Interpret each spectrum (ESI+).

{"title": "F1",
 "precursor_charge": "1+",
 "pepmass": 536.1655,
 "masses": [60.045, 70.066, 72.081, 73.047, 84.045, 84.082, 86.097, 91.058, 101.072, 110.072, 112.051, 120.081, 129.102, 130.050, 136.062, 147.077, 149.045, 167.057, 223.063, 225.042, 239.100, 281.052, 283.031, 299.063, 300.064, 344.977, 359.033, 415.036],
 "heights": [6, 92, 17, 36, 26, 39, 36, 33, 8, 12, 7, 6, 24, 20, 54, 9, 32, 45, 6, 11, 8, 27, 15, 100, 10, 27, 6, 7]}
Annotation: Small ions: 167.057 C6H7N4O2+, 149.045 C5H9O5+, 147.077 C5H11N2O3+, 136.062 C5H6N5+, 130.050 C5H8NO3+, 120.081 C8H10N+, 112.051 C4H6N3O+, 110.072 C5H8N3+, 101.072 C4H9N2O+, 86.097 C5H12N+, 84.082 C5H10N+, 84.045 C4H6NO+, 72.081 C4H10N+, 70.066 C4H8N+, 60.045 C2H6NO+. Commonly read as 136.062 (protonated adenine), 86.097 (leucine or isoleucine immonium), 84.082 (lysine or pipecolate immonium), though other structures fit.

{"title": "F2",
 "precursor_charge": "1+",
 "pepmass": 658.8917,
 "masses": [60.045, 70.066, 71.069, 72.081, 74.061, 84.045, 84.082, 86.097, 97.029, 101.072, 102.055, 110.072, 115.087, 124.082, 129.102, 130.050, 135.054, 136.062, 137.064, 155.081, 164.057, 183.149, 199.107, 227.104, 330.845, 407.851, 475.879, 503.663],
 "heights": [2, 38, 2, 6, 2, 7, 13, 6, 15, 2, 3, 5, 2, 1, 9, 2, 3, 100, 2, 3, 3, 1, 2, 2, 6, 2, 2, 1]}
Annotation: Small ions: 136.062 C5H6N5+, 110.072 C5H8N3+, 97.029 C5H5O2+, 86.097 C5H12N+, 84.082 C5H10N+, 84.045 C4H6NO+, 72.081 C4H10N+, 70.066 C4H8N+. Commonly read as 136.062 (protonated adenine), 70.066 (proline immonium), though other structures fit.

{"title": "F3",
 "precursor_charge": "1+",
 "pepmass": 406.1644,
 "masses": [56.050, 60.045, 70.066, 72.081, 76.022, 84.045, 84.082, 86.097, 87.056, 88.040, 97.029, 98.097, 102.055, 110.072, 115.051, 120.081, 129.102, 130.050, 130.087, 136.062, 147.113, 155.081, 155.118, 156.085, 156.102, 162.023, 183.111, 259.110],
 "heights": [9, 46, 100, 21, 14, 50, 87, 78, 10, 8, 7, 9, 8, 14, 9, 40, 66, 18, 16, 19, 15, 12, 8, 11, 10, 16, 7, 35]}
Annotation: Ion C16H28N3O7S+, likely [M+H]+ of C16H27N3O7S; structure open. Likely class: Carboxylic acids and derivatives. A better scan would help confirm this. Estimated probability 0.85.
Peak assignments: 162.023 C5H8NO3S+; 156.102 C8H14NO2+; 156.085 C8H14NS+; 155.118 C8H15N2O+; 147.113 C6H15N2O2+; 130.087 C6H12NO2+; 130.050 C5H8NO3+; 120.081 C8H10N+; 115.051 C4H7N2O2+; 110.072 C5H8N3+; 102.055 C4H8NO2+; 98.097 C6H12N+; 97.029 C5H5O2+; 88.040 C3H6NO2+; 87.056 C3H7N2O+; 86.097 C5H12N+; 84.082 C5H10N+; 84.045 C4H6NO+; 76.022 C2H6NS+; 72.081 C4H10N+; 70.066 C4H8N+; 60.045 C2H6NO+; 56.050 C3H6N+
Chance of each structure for C16H27N3O7S [M+H]+: 25% CCCC(CC=O)SCC(NC(=O)CCC(N)C(=O)O)C(=O)NCC(=O)O; 75% something else

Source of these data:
Source given for the study: Rattus norvegicus
Mass spectrometer: Thermo Q Exactive HF-X Orbitrap
Method: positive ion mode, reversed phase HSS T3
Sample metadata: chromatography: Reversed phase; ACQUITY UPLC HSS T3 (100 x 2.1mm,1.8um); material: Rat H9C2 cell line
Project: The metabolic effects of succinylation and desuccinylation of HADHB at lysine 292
